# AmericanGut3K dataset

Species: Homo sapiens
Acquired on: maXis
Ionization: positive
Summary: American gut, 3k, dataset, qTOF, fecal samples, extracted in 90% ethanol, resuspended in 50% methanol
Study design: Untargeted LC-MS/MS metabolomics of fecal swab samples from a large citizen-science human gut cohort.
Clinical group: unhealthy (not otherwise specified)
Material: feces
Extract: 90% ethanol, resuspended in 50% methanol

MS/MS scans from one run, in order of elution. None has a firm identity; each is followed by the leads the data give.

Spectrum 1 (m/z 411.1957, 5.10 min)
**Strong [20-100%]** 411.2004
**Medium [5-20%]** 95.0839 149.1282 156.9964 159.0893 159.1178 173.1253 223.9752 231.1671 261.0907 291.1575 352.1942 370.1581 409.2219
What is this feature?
Ion formula probably C19H32NaO8+. A better scan would help confirm this.

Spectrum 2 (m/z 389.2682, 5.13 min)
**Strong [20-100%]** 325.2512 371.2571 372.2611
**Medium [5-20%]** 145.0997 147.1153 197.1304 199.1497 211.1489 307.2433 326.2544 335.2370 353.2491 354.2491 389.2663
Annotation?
Composition C24H37O4+; not identified further. A better scan would help confirm this. (p = 0.96).
Candidates for C24H36O4 [M+H]+, with the chance of each: 3,12-Diketocholanic acid, CC(CCC(=O)O)C1CCC2C3CCC4CC(=O)CCC4(C)C3CC(=O)C12C, p=18% | not listed, p=82%
Fragment ions: m/z 389.2663 C24H37O4+ precursor | m/z 371.2571 C24H35O3+ loss of H2O | m/z 335.2370 C24H31O+ loss of 3 H2O | m/z 325.2512 C23H33O+ loss of CH2O2 + H2O | m/z 307.2433 C23H31+ loss of CH6O4 | m/z 211.1489 C16H19+ loss of C8H18O4

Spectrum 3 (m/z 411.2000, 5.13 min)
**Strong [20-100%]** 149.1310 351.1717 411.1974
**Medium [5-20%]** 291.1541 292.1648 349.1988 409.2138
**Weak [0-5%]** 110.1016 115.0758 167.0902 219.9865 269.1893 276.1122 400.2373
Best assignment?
Composition C19H32NaO8+; not identified further. A better scan would help confirm this.
